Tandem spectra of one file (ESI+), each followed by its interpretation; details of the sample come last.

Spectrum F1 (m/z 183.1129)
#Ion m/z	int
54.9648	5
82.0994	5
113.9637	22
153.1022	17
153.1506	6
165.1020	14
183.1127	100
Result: Composition C9H15N2O2+; not identified further. This scan alone may not settle the call. Retention 1.2 min.

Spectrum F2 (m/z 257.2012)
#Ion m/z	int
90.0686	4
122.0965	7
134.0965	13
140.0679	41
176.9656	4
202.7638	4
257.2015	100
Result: Low-mass fragments fit 134.0965 C9H12N+, 122.0965 C8H12N+. Retention 4.9 min.

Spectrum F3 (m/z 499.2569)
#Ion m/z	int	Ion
251.0961	5
269.1057	38	C17H14N2Na+
287.1167	100	C17H16N2NaO+
288.1200	7
305.1273	78	C17H18N2NaO2+
306.1309	6
499.2569	21	C29H36N2NaO4+ precursor
Result: Best ion formula, uncertain: C29H36N2NaO4+. This ion alone may not settle the call. Retention 4.5 min.

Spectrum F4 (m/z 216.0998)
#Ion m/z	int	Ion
54.3038	4
70.9347	5
75.4570	5
98.7117	6
109.7818	5
151.4294	6
157.0263	100	C8H6NaO2+ (loss of C3H9N)
216.1002	22	C11H15NNaO2+ precursor
Result: Best ion formula, uncertain: C11H15NNaO2+. This scan alone may not settle the call. Retention 3.0 min.

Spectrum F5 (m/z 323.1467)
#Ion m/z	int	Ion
69.0702	58	C5H9+
81.0702	69	C6H9+
83.0859	58	C6H11+
103.0540	60	C8H7+
107.0492	80	C7H7O+
109.1011	56	C8H13+
123.1169	49	C9H15+
150.0915	71
176.1440	100
307.2624	63
Result: Best ion formula, uncertain: C15H24NaO6+. This spectrum alone may not be enough to confirm it. Retention 4.4 min.

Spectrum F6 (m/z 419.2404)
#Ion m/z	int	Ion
52.9586	5
90.9770	7
216.9946	8
232.8413	9
239.1257	14	C11H20NaO4+
317.1725	100	C17H26NaO4+
386.3899	7
419.2414	13	C22H36NaO6+ precursor
Result: Best ion formula, uncertain: C22H36NaO6+. Retention 6.7 min.

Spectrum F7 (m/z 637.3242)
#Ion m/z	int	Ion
90.9934	5
130.0996	6
285.1595	9	C17H21N2O2+
323.3387	5
343.1646	30	C19H23N2O4+
344.1733	100	C19H24N2O4+•
345.1761	18
373.9949	7
558.0950	6
631.6120	6
Result: C34H45N4O8+; most likely C17H22N2O4 as [2M+H]+. No structure assigned. This ion alone may not settle the call. Retention 3.6 min.

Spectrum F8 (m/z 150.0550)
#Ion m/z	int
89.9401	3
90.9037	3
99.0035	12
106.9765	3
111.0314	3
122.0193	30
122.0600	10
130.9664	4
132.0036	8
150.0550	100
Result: Composition C8H8NO2+; not identified further. Retention 1.1 min.

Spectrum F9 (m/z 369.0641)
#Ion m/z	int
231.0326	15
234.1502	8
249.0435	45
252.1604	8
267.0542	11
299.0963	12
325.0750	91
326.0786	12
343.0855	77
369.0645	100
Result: Likely metal adduct ion. Retention 3.4 min.

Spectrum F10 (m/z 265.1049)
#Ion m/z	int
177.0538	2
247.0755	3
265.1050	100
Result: Composition C12H18NaO5+; not identified further. This ion alone may not settle the call. Retention 2.7 min.

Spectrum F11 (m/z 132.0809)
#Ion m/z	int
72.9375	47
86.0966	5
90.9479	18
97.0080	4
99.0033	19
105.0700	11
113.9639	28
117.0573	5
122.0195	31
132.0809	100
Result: Best ion formula, uncertain: C9H10N+. Some main peaks are unassigned, so the spectrum may be mixed. Retention 2.6 min.

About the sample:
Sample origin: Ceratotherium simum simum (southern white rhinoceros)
Acquired on: Q Exactive
This injection: method: C18 reverse phase, positive ESI, Q Exactive; extract: methanol-water (1:1); setting: zoo; sex: female; latitude and longitude as deposited: 32.88 N, 117.23 W; material: feces; health: healthy
Project: SD Zoo - Rhino fecal samples 2019
Accession: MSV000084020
